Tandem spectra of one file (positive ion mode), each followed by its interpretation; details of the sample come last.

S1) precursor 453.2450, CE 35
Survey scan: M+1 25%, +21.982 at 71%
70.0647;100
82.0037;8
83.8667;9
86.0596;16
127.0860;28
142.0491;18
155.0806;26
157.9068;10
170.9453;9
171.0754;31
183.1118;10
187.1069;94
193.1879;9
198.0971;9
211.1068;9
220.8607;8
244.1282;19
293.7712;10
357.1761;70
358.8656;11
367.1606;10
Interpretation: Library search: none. No formula scored well. tR 603 s.

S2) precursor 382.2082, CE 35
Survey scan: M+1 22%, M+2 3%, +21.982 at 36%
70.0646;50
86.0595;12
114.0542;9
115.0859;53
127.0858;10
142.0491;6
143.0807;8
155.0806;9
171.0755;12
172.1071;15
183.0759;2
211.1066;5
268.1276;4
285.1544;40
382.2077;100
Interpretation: Ion C17H28N5O5+, likely [M+H]+ of C17H27N5O5; structure open. Estimated probability 0.74. tR 603 s.
Peak formulas, by exact mass: 70.0646: C4H8N+; 86.0595: C4H8NO+; 114.0542: C5H8NO2+; 115.0859: C5H11N2O+; 127.0858: C6H11N2O+; 142.0491: C6H8NO3+; 143.0807: C6H11N2O2+; 155.0806: C7H11N2O2+; 171.0755: C7H11N2O3+; 172.1071: C7H14N3O2+; 211.1066: C10H15N2O3+ (loss of C7H13N3O2); 268.1276: C12H18N3O4+ (loss of C5H10N2O); 285.1544: C12H21N4O4+ (loss of C5H7NO); 382.2077: C17H28N5O5+ (precursor)
Ranked candidates for C17H27N5O5 [M+H]+: NC(=O)C1CCCN1C(=O)CNC(=O)C1CC(O)CN1C(=O)C1CCCN1 (in silico) 16%; something else 84%

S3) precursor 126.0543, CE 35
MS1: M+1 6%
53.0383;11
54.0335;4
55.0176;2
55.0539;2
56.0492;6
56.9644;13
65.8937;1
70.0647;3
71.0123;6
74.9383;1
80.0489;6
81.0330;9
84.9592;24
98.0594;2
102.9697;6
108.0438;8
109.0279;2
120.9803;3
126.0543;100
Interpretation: Ion C6H8NO2+, likely [M+H]+ of C6H7NO2; structure open. Estimated probability 0.80. tR 603 s.
Peak formulas, by exact mass: 53.0383: C4H5+ (loss of C2H3NO2); 54.0335: C3H4N+ (loss of C3H4O2); 55.0176: C3H3O+ (loss of C3H5NO); 55.0539: C4H7+ (loss of C2HNO2); 56.0492: C3H6N+ (loss of C3H2O2); 70.0647: C4H8N+ (loss of C2O2); 71.0123: C3H3O2+ (loss of C3H5N); 80.0489: C5H6N+ (loss of CH2O2); 81.0330: C5H5O+ (loss of CH3NO); 98.0594: C5H8NO+ (loss of CO); 108.0438: C6H6NO+ (loss of H2O); 109.0279: C6H5O2+ (loss of NH3); 126.0543: C6H8NO2+ (precursor)
Ranked candidates for C6H7NO2 [M+H]+: 7-methyl-4H-1,4-oxazepin-5-one, CC1=CC(=O)NC=CO1 9%; 2-methyl-4H-1,4-oxazepin-5-one, CC1=CNC(=O)C=CO1 6%; Cc1occc(=O)c1N (in silico) 4%; 2-methyl-1,4-oxazepin-6-ol, CC1=CN=CC(O)=CO1 3%; Cc1c(N)occc1=O (in silico) 3%; something else 75%

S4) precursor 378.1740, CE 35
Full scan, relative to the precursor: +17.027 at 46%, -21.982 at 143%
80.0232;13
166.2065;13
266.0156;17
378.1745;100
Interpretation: Ion formula probably C15H25N5NaO5+. This ion alone may not settle the call. tR 604 s.

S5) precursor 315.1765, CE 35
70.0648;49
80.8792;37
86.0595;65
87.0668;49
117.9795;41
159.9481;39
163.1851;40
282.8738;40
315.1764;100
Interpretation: Ion formula probably C12H23N6O4+. This scan alone may not settle the call. tR 604 s.

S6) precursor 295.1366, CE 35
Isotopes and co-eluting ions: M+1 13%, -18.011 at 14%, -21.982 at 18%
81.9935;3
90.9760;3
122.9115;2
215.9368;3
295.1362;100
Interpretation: Ion formula probably C11H20N4NaO4+. This ion alone may not settle the call. tR 604 s.

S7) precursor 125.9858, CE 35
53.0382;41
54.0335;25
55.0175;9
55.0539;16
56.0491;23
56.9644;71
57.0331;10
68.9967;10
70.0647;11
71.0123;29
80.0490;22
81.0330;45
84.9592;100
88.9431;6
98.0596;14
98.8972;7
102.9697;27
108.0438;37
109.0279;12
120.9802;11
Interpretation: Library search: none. No formula scored well. The spectrum may be mixed. tR 605 s.

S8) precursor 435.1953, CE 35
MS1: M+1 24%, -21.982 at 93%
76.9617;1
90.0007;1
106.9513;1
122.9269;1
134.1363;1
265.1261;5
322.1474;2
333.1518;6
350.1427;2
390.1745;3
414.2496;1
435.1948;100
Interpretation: Ion C17H28N6NaO6+, likely [M+Na]+ of C17H28N6O6; structure open. This ion alone may not settle the call. Estimated probability 0.75. tR 605 s.
Peak formulas, by exact mass: 265.1261: C10H18N4NaO3+ (loss of C7H10N2O3); 322.1474: C12H21N5NaO4+ (loss of C5H7NO2); 333.1518: C14H22N4NaO4+ (loss of C3H6N2O2); 435.1948: C17H28N6NaO6+ (precursor)

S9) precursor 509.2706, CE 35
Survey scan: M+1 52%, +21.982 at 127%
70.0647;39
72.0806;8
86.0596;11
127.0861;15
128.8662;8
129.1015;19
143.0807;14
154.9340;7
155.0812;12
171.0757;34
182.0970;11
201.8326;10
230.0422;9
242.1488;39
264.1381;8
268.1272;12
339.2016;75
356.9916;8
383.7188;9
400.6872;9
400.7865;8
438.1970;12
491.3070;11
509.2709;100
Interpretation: Ion formula probably C23H37N6O7+. Estimated probability 0.61. tR 605 s.
Peak formulas, by exact mass: 70.0647: C4H8N+; 72.0806: C4H10N+; 86.0596: C4H8NO+; 127.0861: C6H11N2O+; 129.1015: C6H13N2O+; 143.0807: C6H11N2O2+; 155.0812: C7H11N2O2+; 171.0757: C7H11N2O3+; 230.0422: C10H6N4O3+•; 242.1488: C11H20N3O3+; 268.1272: C12H18N3O4+; 339.2016: C16H27N4O4+ (loss of C7H10N2O3); 438.1970: C19H28N5O7+ (loss of C4H9N); 509.2709: C23H37N6O7+ (precursor)

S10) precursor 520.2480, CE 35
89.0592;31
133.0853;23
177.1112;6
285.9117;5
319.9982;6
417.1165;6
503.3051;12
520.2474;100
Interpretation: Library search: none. No formula scored well. The spectrum may be mixed. tR 605 s.

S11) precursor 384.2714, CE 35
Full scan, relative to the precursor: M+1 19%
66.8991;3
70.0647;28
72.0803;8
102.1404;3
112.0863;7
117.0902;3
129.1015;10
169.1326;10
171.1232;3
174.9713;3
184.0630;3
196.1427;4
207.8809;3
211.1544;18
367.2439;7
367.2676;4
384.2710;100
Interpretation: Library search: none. No formula scored well. Losses from the precursor: NH3 to 367.2439. tR 605 s.

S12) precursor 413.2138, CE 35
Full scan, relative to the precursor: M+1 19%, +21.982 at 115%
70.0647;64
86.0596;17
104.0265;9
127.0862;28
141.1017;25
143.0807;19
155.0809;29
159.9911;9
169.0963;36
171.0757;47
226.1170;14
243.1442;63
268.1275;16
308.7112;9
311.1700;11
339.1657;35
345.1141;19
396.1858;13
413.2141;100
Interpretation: Ion C17H29N6O6+, likely [M+H]+ of C17H28N6O6; structure open. Estimated probability 0.80. tR 605 s.
Peak formulas, by exact mass: 70.0647: C4H8N+; 86.0596: C4H8NO+; 127.0862: C6H11N2O+; 141.1017: C7H13N2O+; 143.0807: C6H11N2O2+; 155.0809: C7H11N2O2+; 169.0963: C8H13N2O2+; 171.0757: C7H11N2O3+; 226.1170: C10H16N3O3+ (loss of C7H13N3O3); 243.1442: C10H19N4O3+ (loss of C7H10N2O3); 268.1275: C12H18N3O4+ (loss of C5H11N3O2); 311.1700: C14H23N4O4+ (loss of C3H6N2O2); 396.1858: C17H26N5O6+ (loss of NH3); 413.2141: C17H29N6O6+ (precursor)

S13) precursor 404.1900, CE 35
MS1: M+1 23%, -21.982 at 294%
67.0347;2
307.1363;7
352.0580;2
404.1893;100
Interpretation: Ion formula probably C17H27N5NaO5+. This ion alone may not settle the call. Estimated probability 0.73. tR 606 s.
Peak formulas, by exact mass: 307.1363: C12H20N4NaO4+ (loss of C5H7NO); 404.1893: C17H27N5NaO5+ (precursor)

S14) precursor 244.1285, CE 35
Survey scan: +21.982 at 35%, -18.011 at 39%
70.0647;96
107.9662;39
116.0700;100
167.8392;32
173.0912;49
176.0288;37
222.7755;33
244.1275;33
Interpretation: Tentatively alanylglycyl-proline, CC(N)C(=O)NCC(=O)N1CCCC1C(=O)O or a related isomer (C10H17N3O4, [M+H]+). Estimated probability 0.59. tR 606 s.
Peak formulas, by exact mass: 70.0647: C4H8N+ (loss of C6H10N2O4); 116.0700: C5H10NO2+ (loss of C5H8N2O2); 173.0912: C7H13N2O3+ (loss of C3H5NO); 244.1275: C10H18N3O4+ (precursor)
Ranked candidates for C10H17N3O4 [M+H]+: alanylglycyl-proline, CC(N)C(=O)NCC(=O)N1CCCC1C(=O)O 59%; something else 41%

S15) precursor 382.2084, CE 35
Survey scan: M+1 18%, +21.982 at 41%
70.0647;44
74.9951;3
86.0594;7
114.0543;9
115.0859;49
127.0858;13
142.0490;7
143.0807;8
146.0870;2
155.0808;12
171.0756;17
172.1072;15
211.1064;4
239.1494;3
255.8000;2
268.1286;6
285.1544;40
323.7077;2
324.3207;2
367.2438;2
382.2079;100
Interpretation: Ion C17H28N5O5+, likely [M+H]+ of C17H27N5O5; structure open. Estimated probability 0.73. tR 606 s.
Peak formulas, by exact mass: 70.0647: C4H8N+; 86.0594: C4H8NO+; 114.0543: C5H8NO2+; 115.0859: C5H11N2O+; 127.0858: C6H11N2O+; 142.0490: C6H8NO3+; 143.0807: C6H11N2O2+; 155.0808: C7H11N2O2+; 171.0756: C7H11N2O3+; 172.1072: C7H14N3O2+; 211.1064: C10H15N2O3+ (loss of C7H13N3O2); 239.1494: C11H19N4O2+ (loss of C6H9NO3); 268.1286: C12H18N3O4+ (loss of C5H10N2O); 285.1544: C12H21N4O4+ (loss of C5H7NO); 382.2079: C17H28N5O5+ (precursor)
Ranked candidates for C17H27N5O5 [M+H]+: NC(=O)C1CCCN1C(=O)CNC(=O)C1CC(O)CN1C(=O)C1CCCN1 (in silico) 16%; something else 84%

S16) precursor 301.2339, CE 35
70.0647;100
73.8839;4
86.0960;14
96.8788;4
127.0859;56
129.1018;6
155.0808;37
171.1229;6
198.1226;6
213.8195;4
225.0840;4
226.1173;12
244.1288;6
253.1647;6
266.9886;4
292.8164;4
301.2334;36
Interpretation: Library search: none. No formula scored well. The spectrum may be mixed. tR 606 s.

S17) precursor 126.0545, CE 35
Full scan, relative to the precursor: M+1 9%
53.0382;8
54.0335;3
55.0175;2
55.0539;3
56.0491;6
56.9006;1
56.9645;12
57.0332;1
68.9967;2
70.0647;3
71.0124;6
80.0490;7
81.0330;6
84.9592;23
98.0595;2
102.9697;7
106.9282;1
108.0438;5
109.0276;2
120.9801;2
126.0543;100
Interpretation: Ion C6H8NO2+, likely [M+H]+ of C6H7NO2; structure open. Estimated probability 0.80. tR 607 s.
Peak formulas, by exact mass: 53.0382: C4H5+ (loss of C2H3NO2); 54.0335: C3H4N+ (loss of C3H4O2); 55.0175: C3H3O+ (loss of C3H5NO); 55.0539: C4H7+ (loss of C2HNO2); 56.0491: C3H6N+ (loss of C3H2O2); 57.0332: C3H5O+ (loss of C3H3NO); 68.9967: C3HO2+ (loss of C3H7N); 70.0647: C4H8N+ (loss of C2O2); 71.0124: C3H3O2+ (loss of C3H5N); 80.0490: C5H6N+ (loss of CH2O2); 81.0330: C5H5O+ (loss of CH3NO); 98.0595: C5H8NO+ (loss of CO); 108.0438: C6H6NO+ (loss of H2O); 109.0276: C6H5O2+ (loss of NH3); 126.0543: C6H8NO2+ (precursor)
Ranked candidates for C6H7NO2 [M+H]+: 7-methyl-4H-1,4-oxazepin-5-one, CC1=CC(=O)NC=CO1 9%; 2-methyl-4H-1,4-oxazepin-5-one, CC1=CNC(=O)C=CO1 6%; Cc1occc(=O)c1N (in silico) 4%; 2-methyl-1,4-oxazepin-6-ol, CC1=CN=CC(O)=CO1 3%; Cc1c(N)occc1=O (in silico) 3%; something else 75%

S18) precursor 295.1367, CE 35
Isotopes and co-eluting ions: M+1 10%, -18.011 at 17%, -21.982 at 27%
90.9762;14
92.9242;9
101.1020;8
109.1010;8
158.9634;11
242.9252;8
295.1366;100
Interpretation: Ion formula probably C11H20N4NaO4+. This ion alone may not settle the call. tR 608 s.

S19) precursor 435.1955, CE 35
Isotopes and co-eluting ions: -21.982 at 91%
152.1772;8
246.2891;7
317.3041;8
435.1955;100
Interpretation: Ion formula probably C17H28N6NaO6+. This ion alone may not settle the call. tR 608 s.

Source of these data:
Organism or sample type: Homo sapiens
MS platform: Obitrap ID-X Tribrid
This injection: method: HILIC, positive ESI, metabolomics; clinical group: deceased body donor; time: 834 days post-mortem; material: tibial bone; decomposition stage: Skeletonised
Dataset: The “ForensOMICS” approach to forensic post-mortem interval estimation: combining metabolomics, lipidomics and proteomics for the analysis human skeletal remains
